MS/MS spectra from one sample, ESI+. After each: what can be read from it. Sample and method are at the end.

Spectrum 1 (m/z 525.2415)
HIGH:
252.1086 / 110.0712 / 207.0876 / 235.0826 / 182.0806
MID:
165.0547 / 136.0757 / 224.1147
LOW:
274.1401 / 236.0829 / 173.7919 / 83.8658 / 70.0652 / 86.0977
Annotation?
By mass alone: 136.0757 C8H10NO+, 110.0712 C5H8N3+. RT 1.3 min.

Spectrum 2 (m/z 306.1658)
HIGH:
86.0964 [C5H12N+] / 159.1127 [C7H15N2O2+ (loss of C5H9NO4)] / 72.0808 [C4H10N+]
MID:
193.0818 [C6H13N2O5+ (loss of C6H11NO)] / 173.1283 [C8H17N2O2+ (loss of C4H7NO4)] / 171.0761 [C7H11N2O3+ (loss of C5H13NO3)] / 189.0869 [C7H13N2O4+ (loss of C5H11NO2)] / 207.0973 [C7H15N2O5+ (loss of C5H9NO)] / 201.1228 [C9H17N2O3+ (loss of C3H7NO3)] / 120.0656 [C4H10NO3+ (loss of C8H14N2O3)] / 175.0712 [C6H11N2O4+ (loss of C6H13NO2)] / 60.0447 [C2H6NO+] / 106.0499 [C3H8NO3+] / 157.0606 [C6H9N2O3+ (loss of C6H15NO3)]
What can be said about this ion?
Tentatively Leu-Ser-Ser, CC(C)CC(N)C(=O)NC(CO)C(=O)NC(CO)C(=O)O or a related isomer (C12H23N3O6, [M+H]+). Class: Polypeptides. (p = 0.50). RT 0.9 min.
Candidates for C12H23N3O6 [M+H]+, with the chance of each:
- Leu-Ser-Ser, CC(C)CC(N)C(=O)NC(CO)C(=O)NC(CO)C(=O)O: 39%
- Ile-Ser-Ser, CCC(C)C(N)C(=O)NC(CO)C(=O)NC(CO)C(=O)O: 8%
- something else: 53%

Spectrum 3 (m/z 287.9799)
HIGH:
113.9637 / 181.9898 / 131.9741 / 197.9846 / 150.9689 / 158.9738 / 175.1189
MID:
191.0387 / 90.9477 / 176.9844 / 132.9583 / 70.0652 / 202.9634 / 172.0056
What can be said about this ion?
Likely inorganic or metal-containing ion. (p = 0.80). RT 0.8 min.

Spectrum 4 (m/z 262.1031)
HIGH:
134.0447 [C4H8NO4+ (loss of C5H8N2O2)] / 244.0926 [C9H14N3O5+ (loss of H2O)] / 84.0444 [C4H6NO+ (loss of C5H10N2O5)] / 83.0603 [C4H7N2+ (loss of C5H9NO6)] / 227.0659 [C9H11N2O5+ (loss of H2O + NH3)]
MID:
245.0763 [C9H13N2O6+ (loss of NH3)] / 88.0393 [C3H6NO2+ (loss of C6H10N2O4)] / 84.0808 [C5H10N+ (loss of C4H6N2O6)] / 133.0608 [C4H9N2O3+ (loss of C5H7NO3)] / 181.0605 [C8H9N2O3+ (loss of CH7NO3)] / 101.0709 [C4H9N2O+ (loss of C5H7NO5)] / 185.0553 [C7H9N2O4+ (loss of C2H7NO2)] / 130.0500 [C5H8NO3+ (loss of C4H8N2O3)] / 199.0711 [C8H11N2O4+ (loss of CH5NO2)]
Which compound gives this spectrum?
Tentatively Gln-Asp, NC(=O)CCC(N)C(=O)NC(CC(=O)O)C(=O)O or a related isomer (C9H15N3O6, [M+H]+). (p = 0.51). RT 0.7 min.
Candidates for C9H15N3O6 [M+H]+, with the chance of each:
- Gln-Asp, NC(=O)CCC(N)C(=O)NC(CC(=O)O)C(=O)O: 51%
- aspartylglutamine, NC(=O)CCC(NC(=O)C(N)CC(=O)O)C(=O)O: 4%
- glu-asn, NC(=O)CC(NC(=O)C(N)CCC(=O)O)C(=O)O: 3%
- something else: 42%

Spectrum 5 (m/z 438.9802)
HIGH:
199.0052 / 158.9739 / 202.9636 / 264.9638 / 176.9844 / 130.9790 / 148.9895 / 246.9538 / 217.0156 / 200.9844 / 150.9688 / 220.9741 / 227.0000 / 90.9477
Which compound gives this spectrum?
Likely inorganic or metal-containing ion. (p = 0.80). RT 0.8 min.

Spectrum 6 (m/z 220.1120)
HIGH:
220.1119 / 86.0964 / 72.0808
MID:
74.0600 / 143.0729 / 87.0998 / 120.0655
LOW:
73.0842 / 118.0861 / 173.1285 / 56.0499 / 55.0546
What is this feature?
Composition C16H14N+; not identified further. RT 0.9 min.

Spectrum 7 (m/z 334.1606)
HIGH:
159.1128 [C7H15N2O2+ (loss of C6H9NO5)]
MID:
72.0808 [C4H10N+] / 148.0603 [C5H10NO4+ (loss of C8H14N2O3)] / 187.1076 [C8H15N2O3+ (loss of C5H9NO4)] / 86.0964 [C5H12N+] / 130.0499 [C5H8NO3+]
LOW:
114.0915 [C6H12NO+] / 87.0553 [C3H7N2O+] / 217.0819 [C8H13N2O5+ (loss of C5H11NO2)] / 102.0550 [C4H8NO2+] / 60.0447 / 143.1180 / 84.0444
Which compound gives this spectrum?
Tentatively Ser-Val-Glu, CC(C)C(NC(=O)C(N)CO)C(=O)NC(CCC(=O)O)C(=O)O or a related isomer (C13H23N3O7, [M+H]+). Class: Polypeptides. (p = 0.55). RT 0.9 min.
Candidates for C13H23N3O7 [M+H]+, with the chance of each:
- Ser-Val-Glu, CC(C)C(NC(=O)C(N)CO)C(=O)NC(CCC(=O)O)C(=O)O: 55%
- Val-Ser-Glu, CC(C)C(N)C(=O)NC(CO)C(=O)NC(CCC(=O)O)C(=O)O: 3%
- something else: 42%

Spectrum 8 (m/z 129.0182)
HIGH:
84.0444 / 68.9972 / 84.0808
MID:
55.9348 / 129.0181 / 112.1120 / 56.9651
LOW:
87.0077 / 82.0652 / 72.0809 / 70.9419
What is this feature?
Precursor loses C2H4O2 to 68.9972. RT 0.8 min.

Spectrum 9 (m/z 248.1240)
HIGH:
120.0656 [C4H10NO3+ (loss of C5H8N2O2)] / 230.1135 [C9H16N3O4+ (loss of H2O)] / 74.0601 [C3H8NO+ (loss of C6H10N2O4)] / 84.0808 [C5H10N+ (loss of C4H8N2O5)] / 84.0444 [C4H6NO+ (loss of C5H12N2O4)] / 147.0763 [C5H11N2O3+ (loss of C4H7NO2)] / 231.0974 [C9H15N2O5+ (loss of NH3)] / 213.0867 [C9H13N2O4+ (loss of H2O + NH3)] / 130.0498 [C5H8NO3+ (loss of C4H10N2O2)]
MID:
83.0603 [C4H7N2+ (loss of C5H11NO5)] / 70.0652 [C4H8N+ (loss of C5H10N2O5)] / 72.0809 [C4H10N+ (loss of C5H8N2O5)] / 102.0549 [C4H8NO2+ (loss of C5H10N2O3)] / 148.0604 [C5H10NO4+ (loss of C4H8N2O)]
Identity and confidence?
Tentatively Glutaminyl-threonine, CC(O)C(NC(=O)C(N)CCC(N)=O)C(=O)O or a related isomer (C9H17N3O5, [M+H]+). (p = 0.55). RT 0.7 min.
Candidates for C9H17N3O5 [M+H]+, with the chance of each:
- Glutaminyl-threonine, CC(O)C(NC(=O)C(N)CCC(N)=O)C(=O)O: 55%
- something else: 45%

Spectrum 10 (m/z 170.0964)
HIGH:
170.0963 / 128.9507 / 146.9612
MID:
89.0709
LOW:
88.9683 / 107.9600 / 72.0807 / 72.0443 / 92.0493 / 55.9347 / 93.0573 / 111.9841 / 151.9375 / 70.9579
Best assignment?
Tentative composition C12H12N+. RT 1.1 min.

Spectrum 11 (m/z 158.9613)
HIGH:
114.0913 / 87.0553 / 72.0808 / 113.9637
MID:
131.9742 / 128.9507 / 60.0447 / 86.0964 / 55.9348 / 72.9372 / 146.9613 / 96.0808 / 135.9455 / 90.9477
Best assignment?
Likely inorganic or metal-containing ion. (p = 0.80). RT 0.9 min.

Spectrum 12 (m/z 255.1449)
HIGH:
156.0768 [C6H10N3O2+ (loss of C5H9NO)]
MID:
110.0712 [C5H8N3+ (loss of C6H11NO3)] / 72.0808 [C4H10N+ (loss of C7H9N3O3)] / 237.1345 [C11H17N4O2+ (loss of H2O)] / 166.0610 [C7H8N3O2+ (loss of C4H11NO)] / 255.1450 [C11H19N4O3+ precursor]
What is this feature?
Tentatively valylhistidine, CC(C)C(N)C(=O)NC(Cc1cnc[nH]1)C(=O)O or a related isomer (C11H18N4O3, [M+H]+). (p = 0.58). RT 0.7 min.
Candidates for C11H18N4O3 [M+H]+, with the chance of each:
- valylhistidine, CC(C)C(N)C(=O)NC(Cc1cnc[nH]1)C(=O)O: 58%
- something else: 42%

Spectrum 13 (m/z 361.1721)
HIGH:
129.1022 [C6H13N2O+] / 70.0652 [C4H8N+] / 157.0972 [C7H13N2O2+] / 72.0808 [C4H10N+] / 185.0920 [C8H13N2O3+ (loss of C6H12N2O4)] / 84.0808 [C5H10N+] / 86.0964 [C5H12N+]
MID:
274.1398 [C11H20N3O5+ (loss of C3H5NO2)] / 159.0766 [C6H11N2O3+] / 175.1190 [C6H15N4O2+ (loss of C8H10O5)] / 60.0446 [C2H6NO+] / 133.0606 [C4H9N2O3+] / 147.0764 [C5H11N2O3+] / 147.1126 [C6H15N2O2+]
What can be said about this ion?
Likely formula C14H24N4O7 ([M+H]+, ion C14H25N4O7+). (p = 0.88). RT 0.7 min.

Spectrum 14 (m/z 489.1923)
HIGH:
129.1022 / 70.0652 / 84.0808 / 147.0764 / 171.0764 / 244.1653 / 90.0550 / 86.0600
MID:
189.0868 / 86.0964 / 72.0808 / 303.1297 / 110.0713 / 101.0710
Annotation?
By mass alone: 171.0764 C7H11N2O3+, 147.0764 C5H11N2O3+, 129.1022 C6H13N2O+, 110.0713 C5H8N3+, 101.0710 C4H9N2O+, 90.0550 C3H8NO2+, 86.0964 C5H12N+, 86.0600 C4H8NO+, 84.0808 C5H10N+, 72.0808 C4H10N+, 70.0652 C4H8N+. RT 0.7 min.

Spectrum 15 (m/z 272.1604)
HIGH:
70.0652 [C4H8N+] / 169.1335 [C9H17N2O+ (loss of C3H5NO3)]
MID:
72.0808 [C4H10N+] / 175.1201 / 197.1280 [C10H17N2O2+ (loss of C2H5NO2)] / 173.0921 [C7H13N2O3+ (loss of C5H9NO)] / 57.0701 [C4H9+] / 71.0855 [C5H11+]
LOW:
201.1240 [C9H17N2O3+ (loss of C3H5NO)] / 175.1055 / 84.0808
What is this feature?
[M+H]+ of C12H21N3O4; probably Pro-Val-Gly, CC(C)C(NC(=O)C1CCCN1)C(=O)NCC(=O)O or a near isomer. (p = 0.78). RT 1.3 min.
Candidates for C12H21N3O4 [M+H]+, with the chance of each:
- Pro-Val-Gly, CC(C)C(NC(=O)C1CCCN1)C(=O)NCC(=O)O: 78%
- something else: 22%

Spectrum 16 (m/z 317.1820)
HIGH:
86.0964 [C5H12N+] / 129.1022 [C6H13N2O+ (loss of C7H12N2O4)] / 133.0608 [C4H9N2O3+ (loss of C9H16N2O2)] / 70.0652 [C4H8N+] / 157.1336 [C8H17N2O+ (loss of C5H8N2O4)] / 86.0601 [C4H8NO+] / 84.0808 [C5H10N+] / 204.0977 [C7H14N3O4+ (loss of C6H11NO)]
MID:
187.0713 [C7H11N2O4+ (loss of C6H14N2O)] / 143.1178 [C7H15N2O+ (loss of C6H10N2O4)] / 185.1284 [C9H17N2O2+ (loss of C4H8N2O3)] / 72.0808 [C4H10N+] / 143.0815 [C6H11N2O2+ (loss of C7H14N2O3)] / 147.1128 [C6H15N2O2+ (loss of C7H10N2O3)]
What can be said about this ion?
Tentatively Ile-Ala-Asn, CCC(C)C(N)C(=O)NC(C)C(=O)NC(CC(N)=O)C(=O)O or a related isomer (C13H24N4O5, [M+H]+). Class: Polypeptides. (p = 0.51). RT 0.7 min.
Candidates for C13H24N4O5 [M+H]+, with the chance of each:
- Ile-Ala-Asn, CCC(C)C(N)C(=O)NC(C)C(=O)NC(CC(N)=O)C(=O)O: 41%
- something else: 59%

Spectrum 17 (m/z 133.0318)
HIGH:
87.0263 [C4H7S+ (loss of CH2O2)] / 133.0317 [C5H9O2S+ precursor] / 61.0109 [C2H5S+ (loss of C3H4O2)]
MID:
72.9371 / 113.9637 / 85.0284 [C4H5O2+ (loss of CH4S)] / 90.9477 / 56.9651 / 58.9953 [C2H3S+ (loss of C3H6O2)] / 105.0004 [C3H5O2S+ (loss of C2H4)] / 105.0369 [C4H9OS+ (loss of CO)] / 85.0107 [C4H5S+ (loss of CH4O2)]
LOW:
75.0263 [C3H7S+ (loss of C2H2O2)] / 57.0338
Annotation?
Likely formula C5H8O2S ([M+H]+, ion C5H9O2S+). (p = 0.76). RT 0.9 min.
Candidates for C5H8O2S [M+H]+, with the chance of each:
- 3-methylsulfanyloxolan-2-one, CSC1CCOC1=O: 44%
- something else: 56%

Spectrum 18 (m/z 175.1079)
HIGH:
72.0808 [C4H10N+ (loss of C3H5NO3)] / 116.0706 [C5H10NO2+ (loss of C2H5NO)] / 60.0559 / 129.1021 [C6H13N2O+ (loss of CH2O2)] / 70.0652 [C4H8N+ (loss of C3H7NO3)] / 118.0862 [C5H12NO2+ (loss of C2H3NO)]
MID:
130.0973 / 158.0924 / 112.0869 / 157.1082
LOW:
55.0546 / 126.9554
Annotation?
Tentatively Gly-Val, CC(C)C(NC(=O)CN)C(=O)O or a related isomer (C7H14N2O3, [M+H]+). Class: Carboxylic acids and derivatives. (p = 0.50). RT 1.3 min.
Candidates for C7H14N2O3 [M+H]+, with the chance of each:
- Gly-Val, CC(C)C(NC(=O)CN)C(=O)O: 50%
- something else: 50%

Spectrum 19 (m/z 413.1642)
HIGH:
413.1639 [C15H26N4NaO8+ precursor]
MID:
356.1426 [C13H23N3NaO7+ (loss of C2H3NO)] / 187.1077 [C8H15N2O3+] / 383.1530 [C14H24N4NaO7+ (loss of CH2O)] / 70.0652 [C4H8N+] / 310.1368 [C12H21N3NaO5+ (loss of C3H5NO3)] / 338.1314 [C13H21N3NaO6+ (loss of C2H5NO2)] / 326.1316 [C12H21N3NaO6+ (loss of C3H5NO2)] / 110.0712 [C5H8N3+] / 199.1079 [C9H15N2O3+]
LOW:
227.1006 [C8H16N2NaO4+ (loss of C7H10N2O4)] / 170.0417 [C5H9NNaO4+] / 127.0865 [C6H11N2O+] / 280.1251
Identity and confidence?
Tentative composition C15H26N4NaO8+. (p = 0.68). RT 0.8 min.
Candidates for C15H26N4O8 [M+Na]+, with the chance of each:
- CC(C)C(NC(=O)C(N)CO)C(=O)NC(CCC(=O)O)C(=O)NCC(=O)O (in silico): 13%
- something else: 87%

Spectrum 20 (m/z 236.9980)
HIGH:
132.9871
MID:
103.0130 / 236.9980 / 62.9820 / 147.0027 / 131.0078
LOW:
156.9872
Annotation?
Likely inorganic or metal-containing ion. A better scan would help confirm this. (p = 0.78). RT 0.8 min.

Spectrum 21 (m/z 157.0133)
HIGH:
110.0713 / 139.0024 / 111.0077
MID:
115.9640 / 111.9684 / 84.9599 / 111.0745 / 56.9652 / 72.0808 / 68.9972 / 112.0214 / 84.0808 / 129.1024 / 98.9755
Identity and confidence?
Tentative composition C6H5O5+. Some main peaks are unassigned, so the spectrum may be mixed. RT 0.8 min.

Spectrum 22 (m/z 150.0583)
HIGH:
104.0527 [C4H10NS+ (loss of CH2O2)] / 56.0498 [C3H6N+ (loss of C2H6O2S)] / 133.0317 [C5H9O2S+ (loss of NH3)]
MID:
61.0109 [C2H5S+ (loss of C3H7NO2)] / 102.0549 [C4H8NO2+ (loss of CH4S)] / 113.9636 / 130.9664 / 107.9503 / 125.9610 / 150.0579 [C5H12NO2S+ precursor] / 89.9398 / 72.9372 / 131.9745 / 87.0263 [C4H7S+ (loss of CH5NO2)]
Which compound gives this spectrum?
[M+H]+ of C5H11NO2S, probably Methionine, CSCCC(N)C(=O)O. Class: Carboxylic acids and derivatives. (p = 0.88). RT 1.0 min.
Candidates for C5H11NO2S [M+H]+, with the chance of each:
- Methionine, CSCCC(N)C(=O)O: 88%
- something else: 12%

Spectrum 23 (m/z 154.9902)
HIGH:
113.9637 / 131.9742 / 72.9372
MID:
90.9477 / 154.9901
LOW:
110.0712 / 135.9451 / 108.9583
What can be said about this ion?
Likely inorganic or metal-containing ion. (p = 0.80). RT 1.0 min.

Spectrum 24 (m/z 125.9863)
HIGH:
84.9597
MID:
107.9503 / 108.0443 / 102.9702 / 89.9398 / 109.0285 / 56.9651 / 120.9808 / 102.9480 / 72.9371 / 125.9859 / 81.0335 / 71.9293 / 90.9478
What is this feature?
Likely inorganic or metal-containing ion. (p = 0.80). RT 0.9 min.

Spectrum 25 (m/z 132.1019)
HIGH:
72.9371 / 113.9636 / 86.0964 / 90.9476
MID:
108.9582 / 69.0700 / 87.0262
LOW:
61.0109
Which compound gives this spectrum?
Likely formula C6H13NO2 ([M+H]+, ion C6H14NO2+). Some main peaks are unassigned, so the spectrum may be mixed. RT 1.2 min.

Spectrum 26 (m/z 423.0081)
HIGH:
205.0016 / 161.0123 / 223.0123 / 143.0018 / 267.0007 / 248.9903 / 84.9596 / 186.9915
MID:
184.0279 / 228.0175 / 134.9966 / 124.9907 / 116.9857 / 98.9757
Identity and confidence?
Likely metal adduct ion. (p = 0.62). RT 1.2 min.

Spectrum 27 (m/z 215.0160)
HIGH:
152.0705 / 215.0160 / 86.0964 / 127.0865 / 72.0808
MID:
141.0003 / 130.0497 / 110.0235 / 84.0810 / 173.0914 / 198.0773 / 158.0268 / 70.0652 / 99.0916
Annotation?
By mass alone: 110.0235 C5H4NO2+. RT 0.9 min.

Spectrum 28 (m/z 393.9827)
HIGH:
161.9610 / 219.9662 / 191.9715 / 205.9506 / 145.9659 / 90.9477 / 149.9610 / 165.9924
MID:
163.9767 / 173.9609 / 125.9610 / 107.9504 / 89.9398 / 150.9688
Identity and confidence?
Likely inorganic or metal-containing ion. (p = 0.80). RT 0.8 min.

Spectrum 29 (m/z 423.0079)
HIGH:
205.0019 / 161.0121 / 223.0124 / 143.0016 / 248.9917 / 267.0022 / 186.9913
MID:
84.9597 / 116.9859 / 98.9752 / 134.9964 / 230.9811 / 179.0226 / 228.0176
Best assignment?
Likely metal adduct ion. (p = 0.62). RT 0.8 min.

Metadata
Species named by the depositors: Mammalia
Mass spectrometer: Q Exactive
Method: LC-MS/MS, Q Exactive, DDA
Material: in vitro digested food
Extract: 50% methanol
Dataset: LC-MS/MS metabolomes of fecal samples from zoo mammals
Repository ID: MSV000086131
